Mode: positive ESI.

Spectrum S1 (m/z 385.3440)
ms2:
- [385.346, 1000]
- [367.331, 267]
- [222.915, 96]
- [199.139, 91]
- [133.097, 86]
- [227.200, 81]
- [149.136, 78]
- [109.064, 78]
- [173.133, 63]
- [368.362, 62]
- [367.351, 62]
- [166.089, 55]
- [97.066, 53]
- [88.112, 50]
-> Small ions: 173.133 C13H17+, 133.097 C5H13N2O2+, 88.112 C5H14N+. No formula scored well. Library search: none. Retention 5.0 min.

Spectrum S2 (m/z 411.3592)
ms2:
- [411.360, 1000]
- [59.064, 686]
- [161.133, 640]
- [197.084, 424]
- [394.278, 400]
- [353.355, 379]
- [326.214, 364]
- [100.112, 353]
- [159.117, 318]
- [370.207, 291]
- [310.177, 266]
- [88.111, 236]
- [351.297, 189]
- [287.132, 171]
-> Tentative composition C24H47N2O3+. This scan alone may not settle the call. Retention 1.9 min.

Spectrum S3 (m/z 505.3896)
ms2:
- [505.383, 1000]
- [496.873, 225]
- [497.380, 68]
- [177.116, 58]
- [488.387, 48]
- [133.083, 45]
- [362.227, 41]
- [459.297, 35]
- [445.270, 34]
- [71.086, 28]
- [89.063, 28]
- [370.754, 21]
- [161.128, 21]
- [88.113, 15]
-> Small ions: 71.086 C5H11+. No formula scored well. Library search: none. Retention 3.7 min.

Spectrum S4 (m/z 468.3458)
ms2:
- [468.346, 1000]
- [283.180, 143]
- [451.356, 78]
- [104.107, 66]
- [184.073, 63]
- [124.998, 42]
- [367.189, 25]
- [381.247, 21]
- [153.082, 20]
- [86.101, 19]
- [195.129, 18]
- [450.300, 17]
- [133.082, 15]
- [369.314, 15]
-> Ion formula C23H51NO6P+; adduct and structure open. Retention 1.6 min.

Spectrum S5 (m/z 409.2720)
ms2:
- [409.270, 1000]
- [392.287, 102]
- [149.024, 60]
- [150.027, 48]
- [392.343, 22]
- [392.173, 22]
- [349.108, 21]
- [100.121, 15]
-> Tentative composition C25H38NaO3+. Another ion of the same compound would help confirm this. Retention 2.9 min.

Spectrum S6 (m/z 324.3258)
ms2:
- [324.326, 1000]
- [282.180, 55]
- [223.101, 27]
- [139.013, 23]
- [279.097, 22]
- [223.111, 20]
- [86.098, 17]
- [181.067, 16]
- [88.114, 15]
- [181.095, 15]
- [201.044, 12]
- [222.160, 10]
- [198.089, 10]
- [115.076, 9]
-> Tentative composition C21H42NO+. Another ion of the same compound would help confirm this. Retention 3.9 min.

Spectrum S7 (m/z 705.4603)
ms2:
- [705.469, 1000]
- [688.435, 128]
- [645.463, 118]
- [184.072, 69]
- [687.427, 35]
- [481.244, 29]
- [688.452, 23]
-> Neutral losses: NH3 to 688.435. Ranked ion formulas (unconfirmed): C41H61N4O6+ (100% of fragment height). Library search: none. Retention 3.2 min.

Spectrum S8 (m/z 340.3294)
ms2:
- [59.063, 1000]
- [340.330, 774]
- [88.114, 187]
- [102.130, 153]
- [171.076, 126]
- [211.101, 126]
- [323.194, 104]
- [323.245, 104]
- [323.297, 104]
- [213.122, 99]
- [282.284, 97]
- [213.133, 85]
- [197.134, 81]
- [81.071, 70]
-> No formula scored well. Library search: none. Retention 2.7 min.

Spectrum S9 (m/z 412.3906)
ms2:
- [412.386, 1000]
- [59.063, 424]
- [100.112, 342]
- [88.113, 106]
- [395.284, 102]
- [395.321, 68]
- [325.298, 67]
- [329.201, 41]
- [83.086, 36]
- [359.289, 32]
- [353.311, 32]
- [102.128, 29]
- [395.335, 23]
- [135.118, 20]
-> Small ions: 102.128 C6H16N+, 100.112 C6H14N+, 83.086 C6H11+. No formula scored well. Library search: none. Retention 1.9 min.

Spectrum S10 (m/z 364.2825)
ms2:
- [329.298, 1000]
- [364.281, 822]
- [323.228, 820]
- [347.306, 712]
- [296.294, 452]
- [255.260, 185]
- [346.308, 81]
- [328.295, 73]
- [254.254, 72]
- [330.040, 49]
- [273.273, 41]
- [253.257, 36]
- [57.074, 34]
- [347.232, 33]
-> Tentative composition C20H39NNaO3+. Another ion of the same compound would help confirm this. Much of the strong signal is not assigned to this ion. Retention 3.1 min.

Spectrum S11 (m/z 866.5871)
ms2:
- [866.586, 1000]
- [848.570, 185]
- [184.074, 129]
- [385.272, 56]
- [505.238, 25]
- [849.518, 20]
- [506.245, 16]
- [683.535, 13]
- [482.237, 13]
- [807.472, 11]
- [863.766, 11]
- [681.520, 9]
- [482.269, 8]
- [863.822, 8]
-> Tentative composition C48H85NO10P+. This scan alone may not settle the call. Retention 4.4 min.

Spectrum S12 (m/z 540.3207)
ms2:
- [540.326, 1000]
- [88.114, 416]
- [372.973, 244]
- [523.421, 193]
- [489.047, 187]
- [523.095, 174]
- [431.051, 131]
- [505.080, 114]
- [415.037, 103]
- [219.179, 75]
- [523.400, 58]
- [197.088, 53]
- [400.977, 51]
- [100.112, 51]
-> Small ions: 100.112 C6H14N+. No formula scored well. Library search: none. Retention 3.3 min.

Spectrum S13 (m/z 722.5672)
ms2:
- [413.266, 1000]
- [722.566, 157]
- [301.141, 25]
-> Ranked ion formulas (unconfirmed): C39H81NO8P+ (93% of fragment height). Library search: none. Retention 3.6 min.

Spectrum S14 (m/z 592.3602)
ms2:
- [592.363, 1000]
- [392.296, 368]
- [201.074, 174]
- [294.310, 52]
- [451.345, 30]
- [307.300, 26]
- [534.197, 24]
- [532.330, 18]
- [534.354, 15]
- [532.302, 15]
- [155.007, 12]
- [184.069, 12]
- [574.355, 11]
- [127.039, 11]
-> Ranked ion formulas (unconfirmed): C31H50N3O8+ (74% of fragment height). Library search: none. Retention 3.0 min.

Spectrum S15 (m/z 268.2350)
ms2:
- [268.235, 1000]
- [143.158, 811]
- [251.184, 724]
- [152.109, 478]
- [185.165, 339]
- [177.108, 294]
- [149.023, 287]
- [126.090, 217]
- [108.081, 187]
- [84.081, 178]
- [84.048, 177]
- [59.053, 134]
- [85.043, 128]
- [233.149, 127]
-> No formula scored well. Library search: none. Retention 2.4 min.

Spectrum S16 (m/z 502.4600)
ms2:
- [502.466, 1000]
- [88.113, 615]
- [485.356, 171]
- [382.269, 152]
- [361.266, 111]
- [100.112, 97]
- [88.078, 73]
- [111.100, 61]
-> Small ions: 100.112 C6H14N+, 88.113 C5H14N+. Ranked ion formulas (unconfirmed): C33H60NO2+ (40% of fragment height). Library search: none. Retention 4.3 min.

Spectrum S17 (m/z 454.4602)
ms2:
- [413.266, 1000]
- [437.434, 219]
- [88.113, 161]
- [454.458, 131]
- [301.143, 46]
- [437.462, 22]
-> Tentative composition C29H60NO2+. Much of the strong signal is not assigned to this ion. Retention 4.9 min.

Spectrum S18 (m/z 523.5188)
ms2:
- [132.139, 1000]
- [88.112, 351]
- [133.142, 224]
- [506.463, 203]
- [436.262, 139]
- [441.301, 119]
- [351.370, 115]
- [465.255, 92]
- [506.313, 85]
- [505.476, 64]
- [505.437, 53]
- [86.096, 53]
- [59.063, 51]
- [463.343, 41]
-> Small ions: 132.139 C7H18NO+, 88.112 C5H14N+, 86.096 C5H12N+. No formula scored well. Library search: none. Retention 4.7 min.

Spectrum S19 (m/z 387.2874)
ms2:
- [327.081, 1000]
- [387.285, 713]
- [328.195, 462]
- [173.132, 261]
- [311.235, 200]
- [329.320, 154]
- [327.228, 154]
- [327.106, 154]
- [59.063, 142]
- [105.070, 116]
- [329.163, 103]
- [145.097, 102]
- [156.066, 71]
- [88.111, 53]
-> Small ions: 173.132 C13H17+, 156.066 C7H10NO3+, 145.097 C6H13N2O2+, 105.070 C8H9+. No formula scored well. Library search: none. Retention 2.9 min.

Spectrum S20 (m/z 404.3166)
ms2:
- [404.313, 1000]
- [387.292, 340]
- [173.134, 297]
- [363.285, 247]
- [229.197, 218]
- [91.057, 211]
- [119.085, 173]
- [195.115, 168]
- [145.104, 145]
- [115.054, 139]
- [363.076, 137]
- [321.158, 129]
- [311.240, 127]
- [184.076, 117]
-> Neutral losses: NH3 to 387.292. Small ions: 119.085 C9H11+, 115.054 C9H7+. No formula scored well. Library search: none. Retention 2.9 min.

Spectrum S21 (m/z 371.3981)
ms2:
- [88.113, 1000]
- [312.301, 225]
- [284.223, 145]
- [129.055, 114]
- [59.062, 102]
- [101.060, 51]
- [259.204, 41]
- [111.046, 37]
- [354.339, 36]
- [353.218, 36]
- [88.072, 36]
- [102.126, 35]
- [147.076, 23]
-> Small ions: 101.060 C5H9O2+, 88.113 C5H14N+. No formula scored well. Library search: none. Retention 3.6 min.

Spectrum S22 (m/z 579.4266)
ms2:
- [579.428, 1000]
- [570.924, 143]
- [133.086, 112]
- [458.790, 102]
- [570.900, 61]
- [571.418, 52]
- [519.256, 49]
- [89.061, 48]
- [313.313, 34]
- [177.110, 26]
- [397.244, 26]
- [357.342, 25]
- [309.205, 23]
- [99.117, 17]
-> Small ions: 99.117 C7H15+, 89.061 C4H9O2+. Commonly read as 89.061 (polyethylene glycol unit), though other structures fit. No formula scored well. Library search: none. Retention 2.7 min.

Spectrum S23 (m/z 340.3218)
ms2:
- [340.320, 1000, "precursor"]
- [281.247, 946, "C18H33O2+ (loss of C3H9N)"]
- [241.125, 144]
- [213.127, 97]
- [155.070, 96]
- [57.073, 85]
- [323.259, 74]
- [199.166, 72]
- [100.113, 72, "C6H14N+"]
- [102.130, 62]
- [323.197, 55]
- [322.286, 55]
- [282.187, 52]
- [88.116, 39]
-> Tentative composition C21H42NO2+. Retention 1.9 min.

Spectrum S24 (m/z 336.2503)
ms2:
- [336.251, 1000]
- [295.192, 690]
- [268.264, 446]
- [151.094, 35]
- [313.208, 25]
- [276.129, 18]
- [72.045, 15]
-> Tentative composition C18H35NNaO3+. Another ion of the same compound would help confirm this. Retention 2.3 min.

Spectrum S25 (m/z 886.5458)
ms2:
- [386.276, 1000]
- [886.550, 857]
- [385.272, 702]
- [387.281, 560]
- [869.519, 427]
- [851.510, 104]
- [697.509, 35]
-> Neutral losses: NH3 to 869.519, H2O + NH3 to 851.510. No formula scored well. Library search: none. Retention 4.3 min.

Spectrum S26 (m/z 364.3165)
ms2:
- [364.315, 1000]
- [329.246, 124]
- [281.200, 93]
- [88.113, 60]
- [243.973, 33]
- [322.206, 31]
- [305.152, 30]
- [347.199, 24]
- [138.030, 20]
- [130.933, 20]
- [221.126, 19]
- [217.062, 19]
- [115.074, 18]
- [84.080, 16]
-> Small ions: 88.113 C5H14N+, 84.080 C5H10N+. No formula scored well. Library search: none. Retention 3.9 min.

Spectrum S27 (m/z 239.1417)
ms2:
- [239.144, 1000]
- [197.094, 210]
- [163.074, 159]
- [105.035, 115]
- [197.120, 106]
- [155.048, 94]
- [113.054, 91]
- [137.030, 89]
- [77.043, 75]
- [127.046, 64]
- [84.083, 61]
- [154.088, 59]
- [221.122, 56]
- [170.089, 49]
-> Neutral losses: C3H6 to 197.094. No formula scored well. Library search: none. Retention 3.1 min.

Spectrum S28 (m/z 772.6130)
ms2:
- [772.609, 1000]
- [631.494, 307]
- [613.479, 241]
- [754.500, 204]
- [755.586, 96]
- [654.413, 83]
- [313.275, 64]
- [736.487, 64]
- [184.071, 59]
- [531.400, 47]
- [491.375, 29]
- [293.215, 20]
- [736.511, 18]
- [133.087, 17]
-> Neutral losses: NH3 to 755.586. Small ions: 133.087 C6H13O3+. No formula scored well. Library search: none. Retention 4.0 min.

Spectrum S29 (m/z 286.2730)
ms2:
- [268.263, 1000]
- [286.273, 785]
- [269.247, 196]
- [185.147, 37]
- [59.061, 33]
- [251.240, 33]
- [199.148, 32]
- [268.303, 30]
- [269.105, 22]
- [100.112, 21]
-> Neutral losses: NH3 to 269.247, H2O to 268.263. Ranked ion formulas (unconfirmed): C17H36NO2+ (46% of fragment height). If right, neutral C17H35NO2, [M+H]+. Under C17H36NO2+: assigned ions: 269.247 C17H33O2+, 268.263 C17H34NO+. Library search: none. Retention 2.3 min.

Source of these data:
Run type: pooled QC
Dataset: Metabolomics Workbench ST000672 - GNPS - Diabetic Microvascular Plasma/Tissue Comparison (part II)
